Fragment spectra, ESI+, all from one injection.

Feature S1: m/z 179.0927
91.054=9.2% 95.061=28.2%[C5H7N2+ loss of C3H4N2O] 119.049=32.1% 133.101=10.2% 137.082=100.0%[C6H9N4+ loss of C2H2O] 147.044=26.2% 155.975=10.8% 172.953=14.2% 174.986=15.5% 179.093=13.0%[C8H11N4O+ (precursor)].
Assignment: Best ion formula, uncertain: C8H11N4O+. This spectrum alone may not be enough to confirm it. It comes off at 9.0 min.

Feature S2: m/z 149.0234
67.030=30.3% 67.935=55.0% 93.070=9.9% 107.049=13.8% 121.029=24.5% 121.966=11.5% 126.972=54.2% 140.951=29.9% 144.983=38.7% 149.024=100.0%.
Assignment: Best ion formula, uncertain: C8H5O3+. This scan alone may not settle the call. Much of the strong signal is not assigned to this ion. It comes off at 8.9 min.

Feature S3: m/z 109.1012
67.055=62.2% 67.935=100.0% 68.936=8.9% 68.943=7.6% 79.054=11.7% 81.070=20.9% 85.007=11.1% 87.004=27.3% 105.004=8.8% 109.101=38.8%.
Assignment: Composition C8H13+; not identified further. It comes off at 8.9 min.

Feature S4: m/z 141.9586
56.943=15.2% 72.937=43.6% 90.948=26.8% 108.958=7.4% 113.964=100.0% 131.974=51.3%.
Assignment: Reads as inorganic or metal-containing ion. It comes off at 8.9 min.

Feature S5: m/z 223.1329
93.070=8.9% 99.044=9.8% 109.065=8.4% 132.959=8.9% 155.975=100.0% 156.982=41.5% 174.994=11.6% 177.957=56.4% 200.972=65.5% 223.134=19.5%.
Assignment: Composition C13H19O3+; not identified further. This scan alone may not settle the call. Much of the strong signal is not assigned to this ion. It comes off at 8.9 min.

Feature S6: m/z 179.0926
55.018=13.6%[C3H3O+] 88.022=9.6% 95.060=19.8%[C5H7N2+ loss of C3H4N2O] 119.049=23.8% 133.065=9.5% 133.101=16.2% 137.082=100.0%[C6H9N4+ loss of C2H2O] 147.044=43.6% 161.060=13.8% 179.093=14.0%[C8H11N4O+ (precursor)].
Assignment: Likely formula C8H10N4O ([M+H]+, ion C8H11N4O+). This scan alone may not settle the call. It comes off at 8.6 min.

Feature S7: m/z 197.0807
95.086=21.9%[C7H11+] 109.065=20.1%[C7H9O+ loss of C3H4O3] 125.060=27.7%[C7H9O2+ loss of C3H4O2] 137.060=21.9%[C8H9O2+ loss of C2H4O2] 137.082=25.4% 151.039=100.0%[C8H7O3+ loss of C2H6O] 155.093=21.2% 179.071=37.2%[C10H11O3+ loss of H2O] 179.093=24.8% 179.106=33.7%.
Assignment: Likely formula C10H12O4 ([M+H]+, ion C10H13O4+). It comes off at 8.6 min.

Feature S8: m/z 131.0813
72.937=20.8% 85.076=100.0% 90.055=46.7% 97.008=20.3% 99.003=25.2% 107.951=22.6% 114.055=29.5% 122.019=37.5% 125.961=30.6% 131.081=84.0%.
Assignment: Composition C5H11N2O2+; not identified further. It comes off at 8.9 min.

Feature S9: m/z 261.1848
57.070=32.0%[C4H9+] 79.992=3.2% 89.111=3.3% 149.023=16.5% 164.852=3.4% 182.912=3.3% 205.122=8.3%[C13H17O2+ loss of C4H8] 207.225=3.4% 226.255=3.8% 261.185=100.0%[C17H25O2+ (precursor)].
Assignment: Composition C17H25O2+; not identified further. This scan alone may not settle the call. It comes off at 8.9 min.

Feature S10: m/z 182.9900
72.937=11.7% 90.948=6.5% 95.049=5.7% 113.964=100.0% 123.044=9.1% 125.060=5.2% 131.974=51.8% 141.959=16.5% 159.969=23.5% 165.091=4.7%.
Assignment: Reads as inorganic or metal-containing ion. This scan alone may not settle the call. It comes off at 8.8 min.

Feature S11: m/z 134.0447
72.045=3.6% 74.024=3.1% 88.039=100.0%[C3H6NO2+ loss of CH2O2] 90.055=17.0%[C3H8NO2+ loss of CO2] 93.045=11.3% 94.053=7.4% 105.070=4.4% 107.086=5.6% 116.071=3.2% 134.045=4.6%[C4H8NO4+ (precursor)].
Assignment: [M+H]+ of C4H7NO4; best candidate, uncertain: Aspartic acid, NC(CC(=O)O)C(=O)O. Likely class: Carboxylic acids and derivatives. It comes off at 8.8 min.
Chance of each structure for C4H7NO4 [M+H]+: 0.69 Aspartic acid, NC(CC(=O)O)C(=O)O; 0.04 2-(carboxyamino)propanoic acid, CC(NC(=O)O)C(=O)O; 0.27 something else

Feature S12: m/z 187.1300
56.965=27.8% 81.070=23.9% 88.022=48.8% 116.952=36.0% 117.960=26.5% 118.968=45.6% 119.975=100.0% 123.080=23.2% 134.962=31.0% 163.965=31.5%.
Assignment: Formula: undetermined. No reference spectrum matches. It comes off at 8.6 min.

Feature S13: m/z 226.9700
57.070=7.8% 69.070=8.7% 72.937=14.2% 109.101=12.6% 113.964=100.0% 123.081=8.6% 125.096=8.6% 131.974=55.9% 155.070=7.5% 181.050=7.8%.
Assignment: Probably not a sample metabolite as such: iron adduct ion, FeC7H9NO2S+. It comes off at 8.7 min.

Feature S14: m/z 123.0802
67.055=48.0%[C5H7+ loss of C3H4O] 72.938=15.1% 79.054=30.9%[C6H7+ loss of C2H4O] 81.070=93.3%[C6H9+ loss of C2H2O] 82.053=28.6% 95.049=100.0%[C6H7O+ loss of C2H4] 95.086=37.2%[C7H11+ loss of CO] 96.045=5.8% 105.070=15.4%[C8H9+ loss of H2O] 123.080=54.1%.
Assignment: Likely formula C8H10O ([M+H]+, ion C8H11O+). It comes off at 9.0 min.
Chance of each structure for C8H10O [M+H]+: 0.09 4-Ethylphenol, CCc1ccc(O)cc1; 0.03 2-Methylbenzyl alcohol, Cc1ccccc1CO; 0.88 something else

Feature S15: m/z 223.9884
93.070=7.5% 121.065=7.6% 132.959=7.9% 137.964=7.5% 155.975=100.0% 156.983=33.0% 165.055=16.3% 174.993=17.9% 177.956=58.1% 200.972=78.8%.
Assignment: Reads as inorganic or metal-containing ion. It comes off at 8.9 min.

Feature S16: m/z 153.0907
79.054=23.0%[C6H7+ loss of C3H6O2] 83.049=48.7%[C5H7O+ loss of C4H6O] 93.070=35.9%[C7H9+ loss of C2H4O2] 95.049=32.6%[C6H7O+ loss of C3H6O] 107.086=37.5%[C8H11+ loss of CH2O2] 110.071=40.2% 111.044=100.0%[C6H7O2+ loss of C3H6] 111.080=42.1%[C7H11O+ loss of C2H2O] 125.060=57.8%[C7H9O2+ loss of C2H4] 153.091=31.6%[C9H13O2+ (precursor)].
Assignment: Best ion formula, uncertain: C9H13O2+. It comes off at 8.6 min.

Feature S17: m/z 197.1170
73.029=33.3%[C3H5O2+] 95.086=35.4%[C7H11+] 109.065=34.4%[C7H9O+ loss of C4H8O2] 125.060=35.8%[C7H9O2+ loss of C4H8O] 137.060=32.6%[C8H9O2+ loss of C3H8O] 137.096=32.6%[C9H13O+ loss of C2H4O2] 151.039=100.0% 179.071=56.1% 179.107=52.6%[C11H15O2+ loss of H2O] 197.118=34.0%[C11H17O3+ (precursor)].
Assignment: Composition C11H17O3+; not identified further. It comes off at 8.6 min.
Chance of each structure for C11H16O3 [M+H]+: 0.10 Loliolide, CC1(C)CC(O)CC2(C)OC(=O)C=C12; 0.90 something else

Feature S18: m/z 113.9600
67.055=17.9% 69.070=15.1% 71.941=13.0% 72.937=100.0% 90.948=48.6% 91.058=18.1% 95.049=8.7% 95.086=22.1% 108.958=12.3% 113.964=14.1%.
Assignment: Reads as inorganic or metal-containing ion. This scan alone may not settle the call. It comes off at 8.7 min.

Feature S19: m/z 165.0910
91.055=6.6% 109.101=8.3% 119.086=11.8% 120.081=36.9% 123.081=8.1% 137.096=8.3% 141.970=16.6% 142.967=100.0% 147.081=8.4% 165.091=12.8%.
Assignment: Neutral losses: CH2O2 to 119.086. Low-mass fragments fit 120.081 C8H10N+, 119.086 C9H11+, 109.101 C8H13+, 91.055 C7H7+. Commonly read as 120.081 (phenylalanine immonium), though other structures fit. Formula: undetermined. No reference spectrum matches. It comes off at 9.0 min.

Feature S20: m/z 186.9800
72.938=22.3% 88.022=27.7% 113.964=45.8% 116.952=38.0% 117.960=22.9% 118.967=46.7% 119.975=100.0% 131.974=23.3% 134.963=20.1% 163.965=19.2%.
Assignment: Reads as inorganic or metal-containing ion. It comes off at 8.8 min.

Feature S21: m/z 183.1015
95.049=44.8%[C6H7O+ loss of C4H8O2] 113.964=100.0% 123.044=59.3%[C7H7O2+ loss of C3H8O] 123.080=18.3% 125.060=24.6%[C7H9O2+ loss of C3H6O] 131.974=46.7% 137.096=17.5%[C9H13O+ loss of CH2O2] 155.071=19.3%[C8H11O3+ loss of C2H4] 159.970=22.4% 165.091=22.8%[C10H13O2+ loss of H2O].
Assignment: Likely formula C10H14O3 ([M+H]+, ion C10H15O3+). It comes off at 8.6 min.

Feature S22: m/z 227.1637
81.070=19.8%[C6H9+] 93.070=24.4%[C7H9+] 109.101=45.2%[C8H13+] 113.964=100.0% 123.081=34.3% 125.097=27.0% 131.974=49.9% 151.112=36.5%[C10H15O+ loss of C3H8O2] 181.050=18.5% 209.154=27.3%[C13H21O2+ loss of H2O].
Assignment: Best ion formula, uncertain: C13H23O3+. It comes off at 8.5 min.

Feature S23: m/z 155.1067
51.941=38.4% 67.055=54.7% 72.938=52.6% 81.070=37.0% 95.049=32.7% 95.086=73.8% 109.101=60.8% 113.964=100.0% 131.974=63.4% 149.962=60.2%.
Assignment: Likely formula C9H14O2 ([M+H]+, ion C9H15O2+). Much of the strong signal is not assigned to this ion. It comes off at 8.8 min.

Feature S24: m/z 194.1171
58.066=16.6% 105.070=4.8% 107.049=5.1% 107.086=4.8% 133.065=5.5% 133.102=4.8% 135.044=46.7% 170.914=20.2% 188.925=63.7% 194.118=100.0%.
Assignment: Composition C11H16NO2+; not identified further. It comes off at 9.0 min.

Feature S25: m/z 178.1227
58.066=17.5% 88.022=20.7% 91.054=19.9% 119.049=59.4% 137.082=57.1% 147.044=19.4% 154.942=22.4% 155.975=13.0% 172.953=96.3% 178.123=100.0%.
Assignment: Best ion formula, uncertain: C11H16NO+. This ion alone may not settle the call. It comes off at 9.0 min.

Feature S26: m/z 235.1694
57.071=16.0%[C4H9+] 88.022=6.5% 95.086=8.3%[C7H11+] 102.092=3.7% 113.964=4.0% 119.085=4.4%[C9H11+] 133.102=3.9% 147.117=5.3%[C11H15+ loss of C4H8O2] 179.107=23.9%[C11H15O2+ loss of C4H8] 235.169=100.0%[C15H23O2+ (precursor)].
Assignment: Likely 3,5-Ditert-butyl-4-hydroxybenzaldehyde, CC(C)(C)c1cc(C=O)cc(C(C)(C)C)c1O or a close isomer (C15H22O2, [M+H]+). It comes off at 8.7 min.
Chance of each structure for C15H22O2 [M+H]+: 0.39 3,5-Ditert-butyl-4-hydroxybenzaldehyde, CC(C)(C)c1cc(C=O)cc(C(C)(C)C)c1O; 0.09 3,5-Di-tert-butylsalicylaldehyde, CC(C)(C)c1cc(C=O)c(O)c(C(C)(C)C)c1; 0.52 something else

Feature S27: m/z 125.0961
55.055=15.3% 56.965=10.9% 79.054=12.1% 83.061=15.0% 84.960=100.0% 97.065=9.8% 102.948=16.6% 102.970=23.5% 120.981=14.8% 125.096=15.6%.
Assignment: Likely formula C8H12O ([M+H]+, ion C8H13O+). Much of the strong signal is not assigned to this ion. It comes off at 8.6 min.

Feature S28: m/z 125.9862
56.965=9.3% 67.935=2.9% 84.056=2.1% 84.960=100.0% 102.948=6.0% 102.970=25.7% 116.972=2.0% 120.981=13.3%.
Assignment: Reads as inorganic or metal-containing ion. It comes off at 9.0 min.

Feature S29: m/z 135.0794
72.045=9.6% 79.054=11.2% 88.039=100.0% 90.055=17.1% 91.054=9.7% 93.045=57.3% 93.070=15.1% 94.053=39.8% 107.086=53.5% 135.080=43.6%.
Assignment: Neutral losses: CO to 107.086, C2H2O to 93.070. Low-mass fragments fit 107.086 C8H11+, 93.070 C7H9+, 93.045 C5H5N2+, 91.054 C7H7+, 79.054 C6H7+. Formula: undetermined. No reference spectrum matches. It comes off at 8.9 min.

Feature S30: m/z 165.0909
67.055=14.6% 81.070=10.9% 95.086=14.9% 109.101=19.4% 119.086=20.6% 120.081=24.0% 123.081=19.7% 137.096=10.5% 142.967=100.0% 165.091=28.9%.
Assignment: Neutral losses: CO to 137.096, CH2O2 to 119.086. Low-mass fragments fit 120.081 C8H10N+, 119.086 C9H11+, 109.101 C8H13+, 95.086 C7H11+, 81.070 C6H9+, 67.055 C5H7+. Commonly read as 120.081 (phenylalanine immonium), though other structures fit. Formula: undetermined. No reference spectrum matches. It comes off at 8.6 min.

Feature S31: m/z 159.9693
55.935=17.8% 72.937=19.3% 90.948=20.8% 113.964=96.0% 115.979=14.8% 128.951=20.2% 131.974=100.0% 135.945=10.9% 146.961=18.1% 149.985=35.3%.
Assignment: Reads as inorganic or metal-containing ion. It comes off at 8.8 min.

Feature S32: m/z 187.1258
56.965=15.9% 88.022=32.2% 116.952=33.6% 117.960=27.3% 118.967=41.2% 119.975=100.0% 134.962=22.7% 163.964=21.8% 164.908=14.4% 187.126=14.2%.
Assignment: Best ion formula, uncertain: C9H19N2S+. This spectrum alone may not be enough to confirm it. Much of the strong signal is not assigned to this ion. It comes off at 8.8 min.

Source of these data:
Organism or sample type: Homo sapiens
Instrument: Q Exactive
Preparation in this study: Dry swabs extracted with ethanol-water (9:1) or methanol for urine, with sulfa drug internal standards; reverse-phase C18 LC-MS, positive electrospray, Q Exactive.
Material: vagina
Method: C18 positive ESI, Q Exactive
Clinical group: healthy
Extract: ethanol-water (9:1)
Title: Amerindians UrbanizationGradient
Keywords: feces, urine, skin, urban
MassIVE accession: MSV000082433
